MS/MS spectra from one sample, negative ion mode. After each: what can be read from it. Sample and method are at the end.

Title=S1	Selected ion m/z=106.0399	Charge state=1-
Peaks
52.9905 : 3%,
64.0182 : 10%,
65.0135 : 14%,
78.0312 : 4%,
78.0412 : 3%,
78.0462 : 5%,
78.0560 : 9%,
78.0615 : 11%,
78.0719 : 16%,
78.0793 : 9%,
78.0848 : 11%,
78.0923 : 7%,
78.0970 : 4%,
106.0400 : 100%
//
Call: Mass differences fit CO to 78.0462. Retention 16 s.

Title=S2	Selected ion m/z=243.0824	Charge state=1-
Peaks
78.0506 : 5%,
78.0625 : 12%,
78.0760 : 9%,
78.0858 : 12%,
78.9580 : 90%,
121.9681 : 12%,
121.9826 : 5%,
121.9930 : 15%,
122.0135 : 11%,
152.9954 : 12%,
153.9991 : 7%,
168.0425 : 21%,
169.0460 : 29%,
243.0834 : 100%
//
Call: Best ion formula, uncertain: C7H17NO6P-. What was isolated is the M+1 isotope of that ion. Retention 652 s.

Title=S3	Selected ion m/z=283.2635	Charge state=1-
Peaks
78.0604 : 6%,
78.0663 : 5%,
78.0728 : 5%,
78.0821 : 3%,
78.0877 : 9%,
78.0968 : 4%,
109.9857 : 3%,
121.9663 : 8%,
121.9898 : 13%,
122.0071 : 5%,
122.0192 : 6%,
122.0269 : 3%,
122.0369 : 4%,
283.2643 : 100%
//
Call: Best ion formula, uncertain: C18H35O2-. Retention 665 s.

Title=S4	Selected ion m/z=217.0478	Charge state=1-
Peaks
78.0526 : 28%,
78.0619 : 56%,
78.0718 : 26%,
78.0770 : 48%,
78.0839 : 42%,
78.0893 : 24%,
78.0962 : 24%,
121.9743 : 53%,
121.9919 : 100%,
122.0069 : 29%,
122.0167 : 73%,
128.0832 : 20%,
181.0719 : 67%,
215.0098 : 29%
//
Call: Best ion formula, uncertain: C6H14ClO6-. Much of the strong signal is not assigned to this ion. Retention 621 s.

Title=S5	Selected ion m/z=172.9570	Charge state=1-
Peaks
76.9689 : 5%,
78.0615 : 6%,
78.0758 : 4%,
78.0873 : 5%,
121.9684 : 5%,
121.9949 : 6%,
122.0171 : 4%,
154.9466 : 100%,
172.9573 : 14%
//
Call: Reads as inorganic or metal-containing ion. This scan alone may not settle the call. Confidence 0.78. Retention 590 s.

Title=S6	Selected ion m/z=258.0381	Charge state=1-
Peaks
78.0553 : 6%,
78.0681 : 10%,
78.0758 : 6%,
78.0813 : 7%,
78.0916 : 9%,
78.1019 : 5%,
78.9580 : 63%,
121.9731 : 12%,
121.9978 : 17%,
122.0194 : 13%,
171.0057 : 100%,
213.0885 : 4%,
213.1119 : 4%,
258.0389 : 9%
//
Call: Best ion formula, uncertain: C6H13NO8P-. Retention 753 s.

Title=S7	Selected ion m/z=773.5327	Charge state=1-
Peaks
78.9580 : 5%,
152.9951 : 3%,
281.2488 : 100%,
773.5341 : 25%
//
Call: Composition C42H78O10P-; not identified further. Retention 138 s.

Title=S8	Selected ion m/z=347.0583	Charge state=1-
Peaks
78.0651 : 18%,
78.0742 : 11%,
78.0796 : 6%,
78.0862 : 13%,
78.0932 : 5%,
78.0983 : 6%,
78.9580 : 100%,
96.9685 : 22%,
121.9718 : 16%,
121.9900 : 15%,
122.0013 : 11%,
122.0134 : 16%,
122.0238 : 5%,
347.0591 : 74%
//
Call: Composition C10H13N5O7P-; not identified further. What was isolated is the M+1 isotope of that ion. Retention 665 s.

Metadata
Organism: Mus musculus
MS platform: Thermo Q Exactive HF hybrid Orbitrap
Preparation in this study: Cell pellets extracted with 80% methanol plus amino acid standards, bead homogenized, dried, reconstituted in water; ZIC-pHILIC column, Q Exactive HF, polarity switching data-dependent acquisition.
This injection: treatment: DON (6-diazo-5-oxo-L-norleucine); material: cultured cells; chromatography: HILIC; SeQuant ZIC- pHILIC (150 x 2.1mm, 5um)
Data set: Targeting Pancreatic Cancer Metabolic Dependencies through Glutamine Antagonism.
